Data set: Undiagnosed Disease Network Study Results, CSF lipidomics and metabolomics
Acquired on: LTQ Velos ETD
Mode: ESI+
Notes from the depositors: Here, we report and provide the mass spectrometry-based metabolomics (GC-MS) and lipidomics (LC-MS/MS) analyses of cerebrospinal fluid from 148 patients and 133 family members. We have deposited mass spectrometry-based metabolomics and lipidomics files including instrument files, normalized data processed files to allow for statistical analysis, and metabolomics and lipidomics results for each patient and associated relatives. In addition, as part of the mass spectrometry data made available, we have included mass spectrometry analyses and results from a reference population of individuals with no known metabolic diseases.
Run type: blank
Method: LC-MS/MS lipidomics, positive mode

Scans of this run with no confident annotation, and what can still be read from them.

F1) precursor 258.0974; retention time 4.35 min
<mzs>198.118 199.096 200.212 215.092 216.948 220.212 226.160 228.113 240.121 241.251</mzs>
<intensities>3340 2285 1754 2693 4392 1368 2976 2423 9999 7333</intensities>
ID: Precursor loses HNCO to 215.092.

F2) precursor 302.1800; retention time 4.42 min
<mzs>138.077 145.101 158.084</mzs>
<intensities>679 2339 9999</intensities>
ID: C16H21FN5+; most likely C16H20FN5 as [M+H]+. No structure assigned.
Peak formulas, by exact mass: 138.077 C5H8N5+ (loss of C11H13F); 145.101 C11H13+ (loss of C5H8FN5); 158.084 C5H9FN5+ (loss of C11H12)
Structure candidates for C16H20FN5 [M+H]+, most likely first: Indaziflam, Cc1ccc2c(c1)C(Nc1nc(N)nc(C(C)F)n1)C(C)C2, p=0.31; other, p=0.69

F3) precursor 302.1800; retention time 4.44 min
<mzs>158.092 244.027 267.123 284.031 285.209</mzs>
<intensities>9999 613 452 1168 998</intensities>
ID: Best ion formula, uncertain: C16H21FN5+. A better scan would help confirm this. Much of the strong signal is not assigned to this ion.

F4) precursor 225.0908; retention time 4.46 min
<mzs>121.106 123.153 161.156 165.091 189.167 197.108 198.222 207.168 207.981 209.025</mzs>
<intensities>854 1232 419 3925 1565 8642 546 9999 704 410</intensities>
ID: Ion formula C15H13O2+; adduct and structure open. A better scan would help confirm this. Much of the strong signal is not assigned to this ion.

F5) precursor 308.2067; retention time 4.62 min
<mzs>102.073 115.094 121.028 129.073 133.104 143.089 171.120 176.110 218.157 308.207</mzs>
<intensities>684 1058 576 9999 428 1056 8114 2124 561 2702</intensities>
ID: Formula candidates: C18H30NOS+ (70% of fragment height).

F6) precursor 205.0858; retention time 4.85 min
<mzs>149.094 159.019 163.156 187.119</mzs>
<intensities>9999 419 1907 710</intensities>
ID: Best ion formula, uncertain: C12H13O3+. A better scan would help confirm this. Much of the strong signal is not assigned to this ion.

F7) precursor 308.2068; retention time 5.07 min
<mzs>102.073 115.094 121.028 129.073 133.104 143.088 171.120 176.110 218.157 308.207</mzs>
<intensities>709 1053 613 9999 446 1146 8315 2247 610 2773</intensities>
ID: Formula candidates: C18H30NOS+ (69% of fragment height).

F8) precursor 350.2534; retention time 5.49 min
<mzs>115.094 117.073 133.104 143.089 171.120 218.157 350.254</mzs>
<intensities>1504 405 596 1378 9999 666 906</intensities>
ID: Formula candidates: C21H36NOS+ (79% of fragment height).

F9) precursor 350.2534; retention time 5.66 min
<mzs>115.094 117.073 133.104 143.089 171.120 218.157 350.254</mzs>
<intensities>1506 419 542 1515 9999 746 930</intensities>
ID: Formula candidates: C21H36NOS+ (79% of fragment height).

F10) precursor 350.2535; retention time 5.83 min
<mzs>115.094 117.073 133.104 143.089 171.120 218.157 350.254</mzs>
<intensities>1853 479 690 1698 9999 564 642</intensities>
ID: Formula candidates: C21H36NOS+ (81% of fragment height).

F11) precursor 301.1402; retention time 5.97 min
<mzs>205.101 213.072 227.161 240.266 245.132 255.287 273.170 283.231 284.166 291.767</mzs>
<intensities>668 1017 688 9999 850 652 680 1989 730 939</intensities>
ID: Ion formula C16H22NaO4+; adduct and structure open. Another ion of the same compound would help confirm this.

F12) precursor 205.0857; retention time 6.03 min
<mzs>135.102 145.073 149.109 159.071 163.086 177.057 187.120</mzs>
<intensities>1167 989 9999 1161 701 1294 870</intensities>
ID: Best ion formula, uncertain: C12H13O3+. A better scan would help confirm this. Much of the strong signal is not assigned to this ion.

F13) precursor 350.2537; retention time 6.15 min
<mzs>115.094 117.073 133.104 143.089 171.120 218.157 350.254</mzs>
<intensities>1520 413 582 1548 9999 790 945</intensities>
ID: Formula candidates: C21H36NOS+ (81% of fragment height).

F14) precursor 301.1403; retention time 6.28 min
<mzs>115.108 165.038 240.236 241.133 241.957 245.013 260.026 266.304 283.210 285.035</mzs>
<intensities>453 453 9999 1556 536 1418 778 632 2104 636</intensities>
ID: Best ion formula, uncertain: C16H22NaO4+. Another ion of the same compound would help confirm this.

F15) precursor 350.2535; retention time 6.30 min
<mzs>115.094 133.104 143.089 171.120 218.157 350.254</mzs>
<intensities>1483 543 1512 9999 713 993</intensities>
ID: Formula candidates: C21H36NOS+ (82% of fragment height).

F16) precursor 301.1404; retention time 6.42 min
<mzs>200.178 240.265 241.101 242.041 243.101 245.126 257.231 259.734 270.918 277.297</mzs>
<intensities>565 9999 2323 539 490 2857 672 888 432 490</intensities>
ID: Ion formula C16H22NaO4+; adduct and structure open. Another ion of the same compound would help confirm this.

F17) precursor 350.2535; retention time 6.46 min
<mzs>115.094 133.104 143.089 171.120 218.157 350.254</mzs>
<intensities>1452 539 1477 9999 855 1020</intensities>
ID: Formula candidates: C21H36NOS+ (82% of fragment height).

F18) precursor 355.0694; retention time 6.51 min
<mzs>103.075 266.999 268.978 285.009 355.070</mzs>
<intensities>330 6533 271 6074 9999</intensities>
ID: Reads as siloxane background ion.

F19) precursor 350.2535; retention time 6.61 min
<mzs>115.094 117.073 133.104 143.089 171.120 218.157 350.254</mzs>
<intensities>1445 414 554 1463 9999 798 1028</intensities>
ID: Formula candidates: C21H36NOS+ (82% of fragment height).

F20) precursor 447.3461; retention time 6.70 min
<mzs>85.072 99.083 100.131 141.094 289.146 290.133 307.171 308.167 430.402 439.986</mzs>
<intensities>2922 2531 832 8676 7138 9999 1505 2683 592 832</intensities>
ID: Best ion formula, uncertain: C28H47O4+. Much of the strong signal is not assigned to this ion.

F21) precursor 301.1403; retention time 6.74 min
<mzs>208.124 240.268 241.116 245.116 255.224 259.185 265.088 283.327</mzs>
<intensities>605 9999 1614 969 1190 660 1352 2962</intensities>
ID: Ion formula C16H22NaO4+; adduct and structure open. Another ion of the same compound would help confirm this.

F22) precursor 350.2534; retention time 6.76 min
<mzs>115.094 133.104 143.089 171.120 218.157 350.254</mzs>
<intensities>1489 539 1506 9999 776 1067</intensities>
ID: Formula candidates: C21H36NOS+ (82% of fragment height).

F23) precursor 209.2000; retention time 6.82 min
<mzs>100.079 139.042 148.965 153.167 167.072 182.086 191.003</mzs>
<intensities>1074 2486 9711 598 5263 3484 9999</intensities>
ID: Reads as siloxane background ion. A better scan would help confirm this.

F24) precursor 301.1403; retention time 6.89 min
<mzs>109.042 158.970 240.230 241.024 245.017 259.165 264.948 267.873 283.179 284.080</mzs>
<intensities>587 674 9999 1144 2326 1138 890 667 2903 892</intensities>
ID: Ion formula C16H22NaO4+; adduct and structure open. Another ion of the same compound would help confirm this.

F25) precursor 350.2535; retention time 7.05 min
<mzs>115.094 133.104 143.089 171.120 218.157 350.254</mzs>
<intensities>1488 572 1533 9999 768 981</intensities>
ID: Formula candidates: C21H36NOS+ (81% of fragment height).

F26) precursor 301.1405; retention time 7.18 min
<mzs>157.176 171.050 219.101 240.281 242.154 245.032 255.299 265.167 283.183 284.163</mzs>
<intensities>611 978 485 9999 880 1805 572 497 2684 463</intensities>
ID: Ion formula C16H22NaO4+; adduct and structure open. Another ion of the same compound would help confirm this.

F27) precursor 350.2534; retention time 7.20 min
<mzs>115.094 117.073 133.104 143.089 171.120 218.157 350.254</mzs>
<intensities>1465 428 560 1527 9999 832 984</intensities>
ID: Formula candidates: C21H36NOS+ (82% of fragment height).

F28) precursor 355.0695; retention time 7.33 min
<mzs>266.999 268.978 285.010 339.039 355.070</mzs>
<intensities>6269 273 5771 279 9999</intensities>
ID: Reads as siloxane background ion.

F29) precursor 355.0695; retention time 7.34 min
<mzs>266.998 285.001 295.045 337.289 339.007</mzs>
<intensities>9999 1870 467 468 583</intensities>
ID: Reads as siloxane background ion. A better scan would help confirm this.

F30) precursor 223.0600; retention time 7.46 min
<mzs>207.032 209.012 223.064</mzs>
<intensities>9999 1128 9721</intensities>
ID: Reads as siloxane background ion.

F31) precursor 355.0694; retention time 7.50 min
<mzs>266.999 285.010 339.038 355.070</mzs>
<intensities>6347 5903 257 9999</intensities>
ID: Reads as siloxane background ion.

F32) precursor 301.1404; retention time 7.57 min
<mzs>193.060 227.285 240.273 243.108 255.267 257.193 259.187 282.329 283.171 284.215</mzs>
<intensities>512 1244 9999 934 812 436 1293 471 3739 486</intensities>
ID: Best ion formula, uncertain: C16H22NaO4+. A better scan would help confirm this.

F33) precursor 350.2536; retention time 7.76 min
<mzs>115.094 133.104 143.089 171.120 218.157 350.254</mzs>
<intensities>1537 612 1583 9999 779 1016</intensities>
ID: Formula candidates: C21H36NOS+ (82% of fragment height).

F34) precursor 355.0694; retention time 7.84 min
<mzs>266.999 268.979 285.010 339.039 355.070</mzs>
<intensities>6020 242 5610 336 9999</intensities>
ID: Reads as siloxane background ion.
